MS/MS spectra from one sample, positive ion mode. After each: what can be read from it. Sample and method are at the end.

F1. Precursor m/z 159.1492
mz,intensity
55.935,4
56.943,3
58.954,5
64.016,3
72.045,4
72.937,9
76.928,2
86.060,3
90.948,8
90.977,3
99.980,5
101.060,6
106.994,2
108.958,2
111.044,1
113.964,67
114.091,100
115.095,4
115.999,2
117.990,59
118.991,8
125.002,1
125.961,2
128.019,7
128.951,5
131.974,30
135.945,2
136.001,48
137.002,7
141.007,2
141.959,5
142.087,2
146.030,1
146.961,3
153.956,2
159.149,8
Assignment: Losses from the precursor: C2H7N to 114.091. Assigned ions: 114.091 C6H12NO+, 72.045 C3H6NO+. Ion formula probably C8H19N2O+. Much of the strong signal is not assigned to this ion. tR 0.4 min.

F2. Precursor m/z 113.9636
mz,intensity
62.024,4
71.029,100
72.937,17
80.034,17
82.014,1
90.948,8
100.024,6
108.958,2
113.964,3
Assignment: Reads as iron adduct ion (FeC2H4NO+). This scan alone may not settle the call. Estimated probability 0.95. tR 0.4 min.

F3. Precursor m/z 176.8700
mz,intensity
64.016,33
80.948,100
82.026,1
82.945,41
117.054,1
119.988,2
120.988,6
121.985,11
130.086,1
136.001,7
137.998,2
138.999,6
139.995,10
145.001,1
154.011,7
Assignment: Reads as inorganic or metal-containing ion. This scan alone may not settle the call. Estimated probability 0.78. tR 0.3 min.

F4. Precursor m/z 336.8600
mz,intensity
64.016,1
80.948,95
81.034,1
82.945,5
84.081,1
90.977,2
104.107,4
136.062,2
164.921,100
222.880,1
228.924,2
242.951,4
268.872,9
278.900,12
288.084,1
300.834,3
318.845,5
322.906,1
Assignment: Reads as inorganic or metal-containing ion. Estimated probability 0.80. tR 0.4 min.

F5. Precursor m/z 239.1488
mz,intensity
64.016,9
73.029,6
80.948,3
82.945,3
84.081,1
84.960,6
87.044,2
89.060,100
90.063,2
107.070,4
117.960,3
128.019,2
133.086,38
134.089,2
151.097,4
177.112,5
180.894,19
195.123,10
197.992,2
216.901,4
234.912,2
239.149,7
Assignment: Fragment formulas: 195.123 C8H19O5+, 89.060 C4H9O2+, 73.029 C3H5O2+. Likely pentaethylene glycol, OCCOCCOCCOCCOCCO (C10H22O6, [M+H]+). Class: Organooxygen compounds. Estimated probability 0.77. tR 0.4 min.
Possible structures for C10H22O6 [M+H]+ (probability): 0.77 pentaethylene glycol, OCCOCCOCCOCCOCCO | 0.23 none of these

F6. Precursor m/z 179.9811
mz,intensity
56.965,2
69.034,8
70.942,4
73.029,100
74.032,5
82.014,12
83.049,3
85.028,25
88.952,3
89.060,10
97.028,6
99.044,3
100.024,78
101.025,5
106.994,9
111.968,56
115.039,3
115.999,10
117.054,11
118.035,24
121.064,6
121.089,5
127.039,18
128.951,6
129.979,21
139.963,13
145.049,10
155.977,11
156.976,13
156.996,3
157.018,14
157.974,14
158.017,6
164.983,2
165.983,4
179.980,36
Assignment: Losses from the precursor: SO3 to 100.024. tR 0.4 min.

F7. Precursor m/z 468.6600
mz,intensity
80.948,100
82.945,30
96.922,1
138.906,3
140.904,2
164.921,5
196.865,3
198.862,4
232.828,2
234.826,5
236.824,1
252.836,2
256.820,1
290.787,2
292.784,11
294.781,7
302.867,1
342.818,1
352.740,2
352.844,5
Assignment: Reads as inorganic or metal-containing ion. Estimated probability 0.80. tR 0.3 min.

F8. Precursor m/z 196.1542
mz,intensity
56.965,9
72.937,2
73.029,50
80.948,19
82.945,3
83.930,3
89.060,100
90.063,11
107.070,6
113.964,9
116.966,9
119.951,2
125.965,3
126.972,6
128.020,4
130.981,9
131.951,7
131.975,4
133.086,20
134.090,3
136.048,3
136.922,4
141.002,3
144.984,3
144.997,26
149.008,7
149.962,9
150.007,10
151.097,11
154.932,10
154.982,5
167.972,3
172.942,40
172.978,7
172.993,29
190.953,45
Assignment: Losses from the precursor: C2H7N to 151.097. Fragment formulas: 89.060 C4H9O2+, 73.029 C3H5O2+. Likely 2-[2-(2-Ethoxyethoxy)ethoxy]ethanol, CCOCCOCCOCCO (C8H18O4, [M+NH4]+). Estimated probability 0.71. tR 0.4 min.
Possible structures for C8H18O4 [M+NH4]+ (probability): 0.71 2-[2-(2-Ethoxyethoxy)ethoxy]ethanol, CCOCCOCCOCCO | 0.29 none of these

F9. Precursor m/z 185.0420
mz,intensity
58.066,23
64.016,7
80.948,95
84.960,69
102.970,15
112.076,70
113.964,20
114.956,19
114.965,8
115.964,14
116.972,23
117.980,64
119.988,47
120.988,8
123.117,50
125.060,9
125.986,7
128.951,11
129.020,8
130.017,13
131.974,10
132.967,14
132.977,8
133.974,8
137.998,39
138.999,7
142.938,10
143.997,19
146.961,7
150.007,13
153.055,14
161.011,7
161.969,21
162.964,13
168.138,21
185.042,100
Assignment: Ion formula probably C6H10NaO5+. This scan alone may not settle the call. Much of the strong signal is not assigned to this ion. tR 0.4 min.

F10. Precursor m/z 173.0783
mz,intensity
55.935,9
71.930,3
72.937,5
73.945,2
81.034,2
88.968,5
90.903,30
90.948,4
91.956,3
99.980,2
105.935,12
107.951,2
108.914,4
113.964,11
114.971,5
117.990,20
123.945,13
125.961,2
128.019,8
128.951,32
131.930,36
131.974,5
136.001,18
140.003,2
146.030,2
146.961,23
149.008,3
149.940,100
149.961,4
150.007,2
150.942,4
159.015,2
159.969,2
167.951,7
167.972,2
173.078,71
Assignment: Ion formula C6H14NaO4+; adduct and structure open. Another ion of the same compound would help confirm this. Much of the strong signal is not assigned to this ion. tR 0.3 min.

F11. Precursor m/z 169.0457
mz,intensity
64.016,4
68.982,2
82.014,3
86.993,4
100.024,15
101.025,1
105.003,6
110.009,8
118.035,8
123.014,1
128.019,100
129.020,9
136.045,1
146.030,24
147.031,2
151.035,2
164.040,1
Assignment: Reads as magnesium adduct ion (MgC5H9N2O3+). Estimated probability 0.93. tR 0.3 min.

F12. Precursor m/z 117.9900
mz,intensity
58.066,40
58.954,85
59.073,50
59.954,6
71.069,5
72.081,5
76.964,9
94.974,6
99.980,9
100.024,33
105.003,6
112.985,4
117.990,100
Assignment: Reads as magnesium adduct ion (MgC2H5NOCl+). Estimated probability 0.74. tR 0.3 min.

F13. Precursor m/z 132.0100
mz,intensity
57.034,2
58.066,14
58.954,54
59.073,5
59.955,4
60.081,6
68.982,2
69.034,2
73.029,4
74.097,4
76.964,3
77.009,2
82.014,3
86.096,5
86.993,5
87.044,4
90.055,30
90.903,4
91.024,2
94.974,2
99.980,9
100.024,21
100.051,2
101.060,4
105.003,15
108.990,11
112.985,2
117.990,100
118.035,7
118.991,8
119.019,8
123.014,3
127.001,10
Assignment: Unassigned. tR 0.3 min.

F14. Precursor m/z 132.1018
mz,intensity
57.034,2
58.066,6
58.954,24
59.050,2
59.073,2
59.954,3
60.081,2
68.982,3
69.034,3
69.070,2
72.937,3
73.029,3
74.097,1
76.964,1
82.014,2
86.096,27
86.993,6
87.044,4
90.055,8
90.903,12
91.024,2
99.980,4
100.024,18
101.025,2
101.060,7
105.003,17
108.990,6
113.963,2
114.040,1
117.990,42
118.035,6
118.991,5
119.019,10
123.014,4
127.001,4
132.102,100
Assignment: Losses from the precursor: CH5N to 101.060, C3H6 to 90.055, C2H7N to 87.044, CH2O2 to 86.096. Main product ions: 101.060 C5H9O2+, 90.055 C3H8NO2+, 87.044 C4H7O2+, 86.096 C5H12N+, 69.034 C4H5O+, 58.066 C3H8N+. Likely formula C6H13NO2 ([M+H]+, ion C6H14NO2+). tR 0.3 min.

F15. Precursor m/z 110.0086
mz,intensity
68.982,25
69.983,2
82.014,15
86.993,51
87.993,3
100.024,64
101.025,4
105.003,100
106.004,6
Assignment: Reads as magnesium adduct ion (MgC3H4NO2+). Estimated probability 0.96. tR 0.2 min.

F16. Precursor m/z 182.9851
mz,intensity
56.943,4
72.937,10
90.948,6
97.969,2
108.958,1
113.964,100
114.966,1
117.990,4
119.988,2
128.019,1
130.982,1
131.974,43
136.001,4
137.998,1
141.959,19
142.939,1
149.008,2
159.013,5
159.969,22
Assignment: Reads as inorganic or metal-containing ion. Estimated probability 0.80. tR 0.4 min.

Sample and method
Source given for the study: environmental samples
MS platform: Q Exactive
Preparation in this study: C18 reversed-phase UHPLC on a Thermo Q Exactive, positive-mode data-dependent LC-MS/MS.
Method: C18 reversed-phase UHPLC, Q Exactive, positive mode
Study: EMP 500 Metabolomics
